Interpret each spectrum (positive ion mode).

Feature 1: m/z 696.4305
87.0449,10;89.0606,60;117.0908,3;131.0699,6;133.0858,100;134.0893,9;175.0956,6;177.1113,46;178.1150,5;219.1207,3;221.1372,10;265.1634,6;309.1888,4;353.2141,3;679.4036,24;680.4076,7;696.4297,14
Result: Precursor loses NH3 to 679.4036. Low-mass fragments fit 89.0606 C4H9O2+, 87.0449 C4H7O2+. Possible markers: 89.0606 (polyethylene glycol unit). Retention time: 215 s.

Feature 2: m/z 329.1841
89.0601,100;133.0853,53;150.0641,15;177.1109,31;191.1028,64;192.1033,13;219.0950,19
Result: Best ion formula, uncertain: C19H25N2O3+. A better scan would help confirm this. Retention time: 211 s.

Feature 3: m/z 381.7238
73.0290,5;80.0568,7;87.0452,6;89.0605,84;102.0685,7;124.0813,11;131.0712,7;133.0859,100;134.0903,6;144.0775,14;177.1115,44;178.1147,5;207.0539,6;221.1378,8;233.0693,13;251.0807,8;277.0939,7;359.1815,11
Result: Low-mass fragments fit 89.0605 C4H9O2+, 87.0452 C4H7O2+, 73.0290 C3H5O2+. Possible markers: 89.0605 (polyethylene glycol unit). Retention time: 219 s.

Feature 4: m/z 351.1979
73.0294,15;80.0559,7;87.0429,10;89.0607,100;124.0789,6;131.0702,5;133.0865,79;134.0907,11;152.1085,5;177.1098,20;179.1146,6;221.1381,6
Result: Low-mass fragments fit 89.0607 C4H9O2+, 73.0294 C3H5O2+. Possible markers: 89.0607 (polyethylene glycol unit). Retention time: 215 s.

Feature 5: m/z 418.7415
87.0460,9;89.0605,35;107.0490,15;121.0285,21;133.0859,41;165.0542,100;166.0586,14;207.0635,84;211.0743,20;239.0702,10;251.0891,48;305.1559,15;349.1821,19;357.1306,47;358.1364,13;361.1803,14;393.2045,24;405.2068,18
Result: Low-mass fragments fit 89.0605 C4H9O2+, 87.0460 C4H7O2+. Possible markers: 89.0605 (polyethylene glycol unit). Retention time: 217 s.

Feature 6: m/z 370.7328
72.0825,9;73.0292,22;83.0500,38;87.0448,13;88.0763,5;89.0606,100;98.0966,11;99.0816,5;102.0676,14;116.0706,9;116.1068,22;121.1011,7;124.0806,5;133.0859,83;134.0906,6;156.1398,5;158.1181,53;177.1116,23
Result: Low-mass fragments fit 116.0706 C5H10NO2+, 98.0966 C6H12N+, 89.0606 C4H9O2+, 87.0448 C4H7O2+, 73.0292 C3H5O2+, 72.0825 C4H10N+. Possible markers: 89.0606 (polyethylene glycol unit). Retention time: 219 s.

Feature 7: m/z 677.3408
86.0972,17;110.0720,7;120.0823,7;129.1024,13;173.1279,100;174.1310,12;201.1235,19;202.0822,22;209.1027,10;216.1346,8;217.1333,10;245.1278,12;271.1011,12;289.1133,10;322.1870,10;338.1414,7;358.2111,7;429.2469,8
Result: Low-mass fragments fit 120.0823 C8H10N+, 86.0972 C5H12N+. Possible markers: 86.0972 (leucine or isoleucine immonium). Retention time: 222 s.

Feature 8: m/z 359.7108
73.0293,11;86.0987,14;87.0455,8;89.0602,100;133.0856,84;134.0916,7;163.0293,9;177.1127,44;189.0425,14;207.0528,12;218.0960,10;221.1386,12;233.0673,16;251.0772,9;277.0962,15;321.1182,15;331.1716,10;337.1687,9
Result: Low-mass fragments fit 89.0602 C4H9O2+, 87.0455 C4H7O2+, 73.0293 C3H5O2+. Possible markers: 89.0602 (polyethylene glycol unit). Retention time: 216 s.

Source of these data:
Organism or sample type: Homo sapiens
Mass spectrometer: maXis
Preparation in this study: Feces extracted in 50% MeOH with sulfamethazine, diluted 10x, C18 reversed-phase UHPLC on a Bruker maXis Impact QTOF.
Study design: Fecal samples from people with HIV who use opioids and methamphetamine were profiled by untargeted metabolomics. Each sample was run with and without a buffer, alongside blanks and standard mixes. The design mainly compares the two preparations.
Treatment: with buffer
Clinical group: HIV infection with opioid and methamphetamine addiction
Extract: 50% methanol
Method: C18 RP-UHPLC, Bruker maXis Impact
Material: feces
Study: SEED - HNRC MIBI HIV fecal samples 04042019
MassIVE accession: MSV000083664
